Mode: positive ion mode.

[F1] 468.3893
1) 97.1010: 5 C7H13+
2) 111.1166: 4 C8H15+
3) 117.0907: 6 C6H13O2+
4) 133.0855: 100
5) 177.1115: 30
6) 195.1221: 6 C8H19O5+
7) 239.1483: 6 C10H23O6+
8) 257.2465: 8 C16H33O2+
9) 283.1742: 19 C12H27O7+ (C12H27N lost)
10) 451.3613: 8 C24H51O7+ (NH3 lost)
ID: [M+NH4]+ of C24H50O7; a weak lead is Hexaethylene glycol monododecyl ether, CCCCCCCCCCCCOCCOCCOCCOCCOCCOCCO or something close to it. Likely class: Organooxygen compounds. (p = 0.52). Retention 1215 s.
Candidates for C24H50O7 [M+NH4]+, with the chance of each: Hexaethylene glycol monododecyl ether, CCCCCCCCCCCCOCCOCCOCCOCCOCCOCCO: 0.34; none of these: 0.66

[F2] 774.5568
1) 133.0856: 12 C6H13O3+
2) 255.2311: 100 C16H31O2+
ID: [M+NH4]+ of C38H76O14; a weak lead is CCCCCCCCCCCCCC(=O)OCCOCCOCCOCCOCCOCCOCCOCCOCCOCCOCCOCCO or something close to it. (p = 0.51). Retention 1211 s.
Candidates for C38H76O14 [M+NH4]+, with the chance of each: CCCCCCCCCCCCCC(=O)OCCOCCOCCOCCOCCOCCOCCOCCOCCOCCOCCOCCO: 0.33; none of these: 0.67

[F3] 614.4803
1) 103.0388: 78 C4H7O3+
2) 133.0856: 100 C6H13O3+
3) 140.1043: 5
4) 147.0648: 7 C6H11O4+
5) 177.1116: 27 C8H17O4+
6) 357.0674: 5
7) 415.2524: 7 C18H39O10+ (C13H29N lost)
ID: C31H68NO10+; most likely C31H64O10 as [M+NH4]+. No structure assigned. (p = 0.75). Retention 1267 s.
Candidates for C31H64O10 [M+NH4]+, with the chance of each: CCCCCCCCCCCCCOCCOCCOCCOCCOCCOCCOCCOCCOCCO: 0.31; CC(C)CCCCCCCCCCOCCOCCOCCOCCOCCOCCOCCOCCOCCO: 0.05; none of these: 0.64

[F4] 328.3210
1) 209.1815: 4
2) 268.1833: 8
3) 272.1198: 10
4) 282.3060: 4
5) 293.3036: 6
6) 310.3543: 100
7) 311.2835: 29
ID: Best ion formula, uncertain: C20H42NO2+. Retention 1218 s.

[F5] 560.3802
1) 103.0388: 100 C4H7O3+
2) 121.0645: 12 C8H9O+
3) 133.0856: 11 C6H13O3+
4) 147.0647: 10 C6H11O4+
5) 147.0800: 4 C10H11O+
6) 165.0904: 21 C10H13O2+
7) 209.1164: 10 C12H17O3+
8) 235.1167: 9 C10H19O6+
9) 247.2049: 12 C17H27O+
10) 291.2311: 28 C19H31O2+
11) 305.2466: 5 C20H33O2+
12) 417.2109: 6 C20H33O9+ (C9H21N lost)
13) 560.3816: 7 precursor
ID: [M+NH4]+ of C29H50O9; a weak lead is CCCCCCCCCc1ccc(OCCOCCOCCOCCOCCOCCOCC(=O)O)cc1 or something close to it. (p = 0.50). Retention 1206 s.
Candidates for C29H50O9 [M+NH4]+, with the chance of each: CCCCCCCCCc1ccc(OCCOCCOCCOCCOCCOCCOCC(=O)O)cc1: 0.10; CCC(C)CCC(CC)c1ccc(OCCOCCOCCOCCOCCOCCOCC(=O)O)cc1: 0.06; none of these: 0.84

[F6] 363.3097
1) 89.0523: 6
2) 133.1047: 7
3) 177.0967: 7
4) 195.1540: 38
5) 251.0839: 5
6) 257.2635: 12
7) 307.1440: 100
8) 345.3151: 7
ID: Best ion formula, uncertain: C20H43O5+. This scan alone may not settle the call. Some main peaks are unassigned, so the spectrum may be mixed. Retention 1262 s.

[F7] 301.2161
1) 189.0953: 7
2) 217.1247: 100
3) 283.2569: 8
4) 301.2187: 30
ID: Ion formula C20H29O2+; adduct and structure open. This scan alone may not settle the call. Some main peaks are unassigned, so the spectrum may be mixed. Retention 1235 s.

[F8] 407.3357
1) 97.1010: 7 C7H13+
2) 109.1009: 7 C8H13+
3) 111.1166: 5 C8H15+
4) 123.1167: 6 C9H15+
5) 133.0856: 100
6) 135.0801: 5 C9H11O+
7) 149.0593: 6
8) 151.0960: 8 C6H15O4+
9) 177.1115: 15
10) 195.1221: 6 C8H19O5+
11) 239.1483: 14 C10H23O6+ (C12H24 lost)
12) 335.1998: 45
13) 349.3084: 5
14) 389.2446: 6
ID: C22H47O6+; most likely C22H46O6 as [M+H]+. No structure assigned. (p = 0.81). Retention 1244 s.
Candidates for C22H46O6 [M+H]+, with the chance of each: Laureth-5, CCCCCCCCCCCCOCCOCCOCCOCCOCCO: 0.20; none of these: 0.80

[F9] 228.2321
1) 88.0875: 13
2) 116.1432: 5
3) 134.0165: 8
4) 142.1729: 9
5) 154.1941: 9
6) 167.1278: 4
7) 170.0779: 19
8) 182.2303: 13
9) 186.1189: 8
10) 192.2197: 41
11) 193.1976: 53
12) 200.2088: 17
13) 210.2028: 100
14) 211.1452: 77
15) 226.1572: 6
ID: Best ion formula, uncertain: C14H30NO+. Some main peaks are unassigned, so the spectrum may be mixed. Retention 1208 s.

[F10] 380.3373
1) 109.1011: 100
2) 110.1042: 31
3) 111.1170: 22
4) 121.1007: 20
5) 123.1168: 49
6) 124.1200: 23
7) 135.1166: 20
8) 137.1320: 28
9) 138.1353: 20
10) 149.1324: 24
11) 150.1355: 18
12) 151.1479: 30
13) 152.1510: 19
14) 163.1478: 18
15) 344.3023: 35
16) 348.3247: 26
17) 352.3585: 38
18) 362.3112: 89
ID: Best ion formula, uncertain: C20H46NO5+. This spectrum alone may not be enough to confirm it. Retention 1264 s.

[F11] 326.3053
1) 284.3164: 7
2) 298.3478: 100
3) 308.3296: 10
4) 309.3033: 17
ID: Best ion formula, uncertain: C20H40NO2+. Some main peaks are unassigned, so the spectrum may be mixed. Retention 1247 s.

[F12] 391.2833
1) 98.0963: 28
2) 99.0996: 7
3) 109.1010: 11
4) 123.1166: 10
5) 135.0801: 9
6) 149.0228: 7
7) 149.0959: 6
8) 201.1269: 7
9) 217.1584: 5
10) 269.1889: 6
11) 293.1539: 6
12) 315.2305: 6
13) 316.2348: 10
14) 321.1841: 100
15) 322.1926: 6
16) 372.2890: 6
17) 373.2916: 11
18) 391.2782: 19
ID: Best ion formula, uncertain: C24H39O4+. This scan alone may not settle the call. Some main peaks are unassigned, so the spectrum may be mixed. Retention 1225 s.

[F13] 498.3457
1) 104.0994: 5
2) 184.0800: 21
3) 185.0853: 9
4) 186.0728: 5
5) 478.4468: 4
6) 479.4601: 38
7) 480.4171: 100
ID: Best ion formula, uncertain: C24H51NO7P+. What was isolated is the M+2 isotope of that ion. Retention 1249 s.

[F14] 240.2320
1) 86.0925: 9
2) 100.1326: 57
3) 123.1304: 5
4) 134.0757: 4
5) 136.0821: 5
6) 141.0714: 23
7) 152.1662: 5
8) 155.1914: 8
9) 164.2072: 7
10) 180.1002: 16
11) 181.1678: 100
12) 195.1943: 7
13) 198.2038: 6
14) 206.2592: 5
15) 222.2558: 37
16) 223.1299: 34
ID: Best ion formula, uncertain: C15H30NO+. Some main peaks are unassigned, so the spectrum may be mixed. Retention 1242 s.

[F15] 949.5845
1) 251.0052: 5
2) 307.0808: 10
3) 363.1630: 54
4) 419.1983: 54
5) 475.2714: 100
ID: Best ion formula, uncertain: C56H87O8P2+. This scan alone may not settle the call. (p = 0.74). Retention 1272 s.
Candidates for C28H43O4P [2M+H]+, with the chance of each: bis(2,4-ditert-butylphenyl) hydrogen phosphate, CC(C)(C)c1ccc(OP(=O)(O)Oc2ccc(C(C)(C)C)cc2C(C)(C)C)c(C(C)(C)C)c1: 0.29; bis(2,6-ditert-butylphenyl) hydrogen phosphate, CC(C)(C)c1cccc(C(C)(C)C)c1OP(=O)(O)Oc1c(C(C)(C)C)cccc1C(C)(C)C: 0.03; none of these: 0.68

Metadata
Source: Homo sapiens
Instrument: LTQ Orbitrap Velos
Study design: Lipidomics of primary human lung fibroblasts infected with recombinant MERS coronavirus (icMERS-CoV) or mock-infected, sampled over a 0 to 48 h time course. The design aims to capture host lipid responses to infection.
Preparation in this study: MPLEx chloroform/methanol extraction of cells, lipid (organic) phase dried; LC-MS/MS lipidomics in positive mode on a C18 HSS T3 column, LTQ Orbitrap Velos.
Treatment: mock infection (control)
Material: primary lung fibroblasts
Method: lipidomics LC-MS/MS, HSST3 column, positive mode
Time: 36 h
Data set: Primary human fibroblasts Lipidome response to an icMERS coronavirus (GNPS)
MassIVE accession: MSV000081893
